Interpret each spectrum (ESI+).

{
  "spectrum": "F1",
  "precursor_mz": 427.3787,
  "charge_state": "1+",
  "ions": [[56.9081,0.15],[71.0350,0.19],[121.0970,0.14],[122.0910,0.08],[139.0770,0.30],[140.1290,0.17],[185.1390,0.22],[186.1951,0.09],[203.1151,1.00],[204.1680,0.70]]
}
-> The ion is C26H51O4+. This scan alone may not settle the call. Some main peaks are unassigned, so the spectrum may be mixed. Retention 3505 s.

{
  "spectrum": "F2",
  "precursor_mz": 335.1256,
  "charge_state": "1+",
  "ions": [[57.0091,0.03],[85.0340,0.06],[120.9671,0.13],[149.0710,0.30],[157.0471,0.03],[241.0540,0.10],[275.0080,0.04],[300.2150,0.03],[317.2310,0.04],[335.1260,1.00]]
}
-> Not annotated. Retention 3505 s.

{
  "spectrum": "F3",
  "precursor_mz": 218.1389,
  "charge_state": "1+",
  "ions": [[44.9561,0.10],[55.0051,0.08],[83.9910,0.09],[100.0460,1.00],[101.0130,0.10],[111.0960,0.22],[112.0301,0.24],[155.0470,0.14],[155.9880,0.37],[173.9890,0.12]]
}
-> Tentative composition C10H20NO4+. Some main peaks are unassigned, so the spectrum may be mixed. Retention 3505 s.

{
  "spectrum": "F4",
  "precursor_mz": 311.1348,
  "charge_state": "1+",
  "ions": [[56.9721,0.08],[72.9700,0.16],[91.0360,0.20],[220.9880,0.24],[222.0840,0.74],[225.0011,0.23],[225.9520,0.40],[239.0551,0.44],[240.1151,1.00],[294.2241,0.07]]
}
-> Likely siloxane background ion. This scan alone may not settle the call. Retention 3505 s.

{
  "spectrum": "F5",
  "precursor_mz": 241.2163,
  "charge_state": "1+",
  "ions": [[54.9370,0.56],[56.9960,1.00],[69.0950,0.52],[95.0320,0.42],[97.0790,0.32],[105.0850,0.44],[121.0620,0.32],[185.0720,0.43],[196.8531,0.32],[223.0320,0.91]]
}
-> Tentative composition C15H29O2+. Some main peaks are unassigned, so the spectrum may be mixed. Retention 3505 s.

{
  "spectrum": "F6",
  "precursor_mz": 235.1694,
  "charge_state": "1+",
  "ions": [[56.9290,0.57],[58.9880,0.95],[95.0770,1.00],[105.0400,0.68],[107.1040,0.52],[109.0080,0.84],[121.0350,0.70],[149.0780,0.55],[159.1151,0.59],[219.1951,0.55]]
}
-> Tentative composition C15H23O2+. Some main peaks are unassigned, so the spectrum may be mixed. Retention 3505 s.

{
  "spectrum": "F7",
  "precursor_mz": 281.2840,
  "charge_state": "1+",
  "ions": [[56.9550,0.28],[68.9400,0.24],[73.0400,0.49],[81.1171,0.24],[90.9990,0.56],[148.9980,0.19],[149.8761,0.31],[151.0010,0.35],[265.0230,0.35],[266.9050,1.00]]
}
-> No annotation. Retention 3505 s.

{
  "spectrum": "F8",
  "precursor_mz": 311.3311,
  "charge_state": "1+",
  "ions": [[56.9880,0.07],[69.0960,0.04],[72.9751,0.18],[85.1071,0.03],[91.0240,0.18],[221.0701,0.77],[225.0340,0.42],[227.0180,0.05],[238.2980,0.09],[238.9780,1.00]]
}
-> Likely siloxane background ion. This scan alone may not settle the call. Retention 3505 s.

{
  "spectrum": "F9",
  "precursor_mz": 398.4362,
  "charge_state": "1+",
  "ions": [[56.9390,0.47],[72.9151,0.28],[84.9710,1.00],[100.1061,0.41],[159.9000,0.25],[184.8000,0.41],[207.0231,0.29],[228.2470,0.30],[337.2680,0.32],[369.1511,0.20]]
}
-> No annotation. Retention 3505 s.

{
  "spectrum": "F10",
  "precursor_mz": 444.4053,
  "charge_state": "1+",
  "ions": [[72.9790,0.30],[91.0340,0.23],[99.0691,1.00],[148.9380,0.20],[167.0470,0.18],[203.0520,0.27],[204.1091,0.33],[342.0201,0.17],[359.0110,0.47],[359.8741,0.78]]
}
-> The ion is C26H54NO4+. This scan alone may not settle the call. Some main peaks are unassigned, so the spectrum may be mixed. Retention 3505 s.

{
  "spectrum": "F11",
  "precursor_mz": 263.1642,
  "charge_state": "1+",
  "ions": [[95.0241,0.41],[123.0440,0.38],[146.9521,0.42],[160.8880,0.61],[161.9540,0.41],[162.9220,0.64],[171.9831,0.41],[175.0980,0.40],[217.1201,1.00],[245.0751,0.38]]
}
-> No confident match or formula. Retention 3505 s.

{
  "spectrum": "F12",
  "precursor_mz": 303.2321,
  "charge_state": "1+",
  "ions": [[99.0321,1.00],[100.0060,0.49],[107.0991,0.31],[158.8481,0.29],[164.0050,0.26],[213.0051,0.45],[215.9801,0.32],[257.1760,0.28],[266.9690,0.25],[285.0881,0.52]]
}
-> Tentative composition C20H31O2+. Some main peaks are unassigned, so the spectrum may be mixed. Retention 3505 s.

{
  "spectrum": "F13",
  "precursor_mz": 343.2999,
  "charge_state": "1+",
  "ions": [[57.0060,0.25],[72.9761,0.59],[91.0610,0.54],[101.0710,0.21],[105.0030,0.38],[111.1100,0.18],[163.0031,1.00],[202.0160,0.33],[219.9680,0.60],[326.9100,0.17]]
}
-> Unknown. Retention 3506 s.

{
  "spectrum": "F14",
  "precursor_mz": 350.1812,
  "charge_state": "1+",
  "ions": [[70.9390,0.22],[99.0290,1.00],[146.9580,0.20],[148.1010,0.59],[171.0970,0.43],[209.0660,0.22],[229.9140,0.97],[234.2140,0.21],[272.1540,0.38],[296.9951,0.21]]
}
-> No annotation. Retention 3506 s.

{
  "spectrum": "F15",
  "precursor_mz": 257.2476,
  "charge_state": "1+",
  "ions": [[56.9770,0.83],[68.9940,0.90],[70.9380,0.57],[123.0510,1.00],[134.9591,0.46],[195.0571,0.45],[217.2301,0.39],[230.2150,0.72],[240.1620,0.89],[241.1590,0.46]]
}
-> No confident match or formula. Retention 3506 s.

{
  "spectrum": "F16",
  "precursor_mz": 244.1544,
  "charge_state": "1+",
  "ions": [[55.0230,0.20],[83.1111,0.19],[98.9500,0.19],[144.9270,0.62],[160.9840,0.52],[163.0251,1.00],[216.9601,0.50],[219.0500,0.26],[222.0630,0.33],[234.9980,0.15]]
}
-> Tentative composition C12H22NO4+. Some main peaks are unassigned, so the spectrum may be mixed. Retention 3506 s.

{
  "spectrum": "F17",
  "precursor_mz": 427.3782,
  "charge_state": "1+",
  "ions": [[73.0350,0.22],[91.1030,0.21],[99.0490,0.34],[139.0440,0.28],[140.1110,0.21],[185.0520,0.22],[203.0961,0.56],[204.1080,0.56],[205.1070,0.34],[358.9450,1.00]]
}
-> The ion is C26H51O4+. This scan alone may not settle the call. Some main peaks are unassigned, so the spectrum may be mixed. Retention 3506 s.

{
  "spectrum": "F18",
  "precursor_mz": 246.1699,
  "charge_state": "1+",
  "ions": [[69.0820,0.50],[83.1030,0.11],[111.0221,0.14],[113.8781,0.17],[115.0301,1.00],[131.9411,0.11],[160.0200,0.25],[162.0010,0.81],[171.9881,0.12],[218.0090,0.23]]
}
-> Tentative composition C12H24NO4+. Some main peaks are unassigned, so the spectrum may be mixed. Retention 3506 s.

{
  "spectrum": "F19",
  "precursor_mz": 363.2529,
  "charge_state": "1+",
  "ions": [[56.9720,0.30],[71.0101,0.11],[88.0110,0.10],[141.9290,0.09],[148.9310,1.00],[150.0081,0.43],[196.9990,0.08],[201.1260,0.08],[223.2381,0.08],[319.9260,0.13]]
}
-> Tentative composition C22H35O4+. Some main peaks are unassigned, so the spectrum may be mixed. Retention 3506 s.

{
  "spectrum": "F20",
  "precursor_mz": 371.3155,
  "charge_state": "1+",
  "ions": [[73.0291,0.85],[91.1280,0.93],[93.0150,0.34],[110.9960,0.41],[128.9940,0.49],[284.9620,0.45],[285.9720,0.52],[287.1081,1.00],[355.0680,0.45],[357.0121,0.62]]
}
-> Tentative composition C22H43O4+. Some main peaks are unassigned, so the spectrum may be mixed. Retention 3506 s.

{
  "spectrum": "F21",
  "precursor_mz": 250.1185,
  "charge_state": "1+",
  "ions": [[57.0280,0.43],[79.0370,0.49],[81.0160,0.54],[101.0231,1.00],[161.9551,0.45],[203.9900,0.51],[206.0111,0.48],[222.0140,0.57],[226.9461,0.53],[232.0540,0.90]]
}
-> Tentative composition C12H16N3O3+. Some main peaks are unassigned, so the spectrum may be mixed. Retention 3506 s.

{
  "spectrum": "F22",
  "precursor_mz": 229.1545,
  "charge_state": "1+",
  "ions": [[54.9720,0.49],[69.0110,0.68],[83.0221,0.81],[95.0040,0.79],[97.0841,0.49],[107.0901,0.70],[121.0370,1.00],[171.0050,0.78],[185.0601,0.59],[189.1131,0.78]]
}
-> Tentative composition C11H21N2O3+. This scan alone may not settle the call. Some main peaks are unassigned, so the spectrum may be mixed. Retention 3506 s.

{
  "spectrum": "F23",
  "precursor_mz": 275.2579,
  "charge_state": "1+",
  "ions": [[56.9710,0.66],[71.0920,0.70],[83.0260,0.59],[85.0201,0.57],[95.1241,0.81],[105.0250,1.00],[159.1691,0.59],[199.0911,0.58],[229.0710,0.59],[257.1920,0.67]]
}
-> No confident match or formula. Retention 3506 s.

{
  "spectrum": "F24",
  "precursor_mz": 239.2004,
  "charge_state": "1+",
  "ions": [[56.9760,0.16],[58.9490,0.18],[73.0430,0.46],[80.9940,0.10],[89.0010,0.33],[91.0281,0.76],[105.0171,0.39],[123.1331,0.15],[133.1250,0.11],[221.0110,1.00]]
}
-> Tentative composition C15H27O2+. Some main peaks are unassigned, so the spectrum may be mixed. Retention 3506 s.

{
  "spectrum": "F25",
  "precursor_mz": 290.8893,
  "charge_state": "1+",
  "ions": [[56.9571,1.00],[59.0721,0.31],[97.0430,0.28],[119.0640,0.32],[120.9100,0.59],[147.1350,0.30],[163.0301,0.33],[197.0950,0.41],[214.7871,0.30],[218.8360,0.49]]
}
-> No confident match or formula. Retention 3507 s.

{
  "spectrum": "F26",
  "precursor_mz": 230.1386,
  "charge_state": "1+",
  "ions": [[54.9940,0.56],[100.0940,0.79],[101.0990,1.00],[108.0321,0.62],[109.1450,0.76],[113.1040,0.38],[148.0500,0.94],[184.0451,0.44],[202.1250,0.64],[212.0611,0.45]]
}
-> Tentative composition C11H20NO4+. This scan alone may not settle the call. Some main peaks are unassigned, so the spectrum may be mixed. Retention 3507 s.

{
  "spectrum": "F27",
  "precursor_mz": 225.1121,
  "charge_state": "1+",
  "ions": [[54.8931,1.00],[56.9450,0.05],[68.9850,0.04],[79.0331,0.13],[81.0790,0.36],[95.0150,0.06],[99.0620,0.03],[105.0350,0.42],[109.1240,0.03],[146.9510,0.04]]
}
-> The ion is C12H17O4+. This scan alone may not settle the call. Retention 3507 s.

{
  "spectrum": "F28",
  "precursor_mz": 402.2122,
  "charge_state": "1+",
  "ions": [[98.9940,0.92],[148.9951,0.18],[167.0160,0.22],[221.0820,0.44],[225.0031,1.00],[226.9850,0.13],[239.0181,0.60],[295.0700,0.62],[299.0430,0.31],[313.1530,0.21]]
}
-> Likely siloxane background ion. This scan alone may not settle the call. Retention 3507 s.

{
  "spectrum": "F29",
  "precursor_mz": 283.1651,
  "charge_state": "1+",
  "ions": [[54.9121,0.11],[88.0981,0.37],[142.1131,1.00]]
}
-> Tentative composition C14H23N2O4+. This scan alone may not settle the call. Some main peaks are unassigned, so the spectrum may be mixed. Retention 3507 s.

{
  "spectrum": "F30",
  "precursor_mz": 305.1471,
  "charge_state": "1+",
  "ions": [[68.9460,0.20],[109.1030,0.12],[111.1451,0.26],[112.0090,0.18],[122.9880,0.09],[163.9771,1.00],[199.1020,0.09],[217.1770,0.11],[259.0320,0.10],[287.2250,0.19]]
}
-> Tentative composition C14H22N2NaO4+. This scan alone may not settle the call. Some main peaks are unassigned, so the spectrum may be mixed. Retention 3507 s.

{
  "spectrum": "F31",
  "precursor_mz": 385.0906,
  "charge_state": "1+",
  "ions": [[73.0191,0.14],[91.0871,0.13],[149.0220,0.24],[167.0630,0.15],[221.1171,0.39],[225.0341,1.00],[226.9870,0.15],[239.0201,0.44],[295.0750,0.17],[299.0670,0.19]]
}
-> Likely siloxane background ion. This scan alone may not settle the call. Retention 3507 s.

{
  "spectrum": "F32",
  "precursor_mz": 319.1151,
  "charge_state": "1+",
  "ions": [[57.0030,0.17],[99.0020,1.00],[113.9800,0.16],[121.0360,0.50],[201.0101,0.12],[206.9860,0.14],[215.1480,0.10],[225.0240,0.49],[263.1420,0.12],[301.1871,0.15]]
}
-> Tentative composition C15H20NaO6+. This ion alone may not settle the call. Some main peaks are unassigned, so the spectrum may be mixed. Retention 3507 s.

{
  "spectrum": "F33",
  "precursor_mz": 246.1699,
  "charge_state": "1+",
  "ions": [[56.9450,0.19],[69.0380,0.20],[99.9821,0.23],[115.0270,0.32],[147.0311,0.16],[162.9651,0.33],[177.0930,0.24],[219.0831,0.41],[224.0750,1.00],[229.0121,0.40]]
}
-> Tentative composition C12H24NO4+. Some main peaks are unassigned, so the spectrum may be mixed. Retention 3508 s.

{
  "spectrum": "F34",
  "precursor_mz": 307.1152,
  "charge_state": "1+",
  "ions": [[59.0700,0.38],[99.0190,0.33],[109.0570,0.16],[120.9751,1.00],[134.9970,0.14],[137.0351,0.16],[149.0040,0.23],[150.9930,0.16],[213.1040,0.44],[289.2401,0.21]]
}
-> Tentative composition C14H20NaO6+. This ion alone may not settle the call. Some main peaks are unassigned, so the spectrum may be mixed. Retention 3508 s.

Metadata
Organism: Homo sapiens
Mass spectrometer: Orbitrap Eclipse
Preparation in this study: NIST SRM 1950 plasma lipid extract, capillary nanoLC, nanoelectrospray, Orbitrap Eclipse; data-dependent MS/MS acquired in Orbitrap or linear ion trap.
Method: MS/MS in quadrupole linear ion trap
Material: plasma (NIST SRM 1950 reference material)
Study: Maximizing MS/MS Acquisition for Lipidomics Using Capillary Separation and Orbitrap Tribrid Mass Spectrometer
Tags: lipidomics, nanoLC, tribrid instrument
Repository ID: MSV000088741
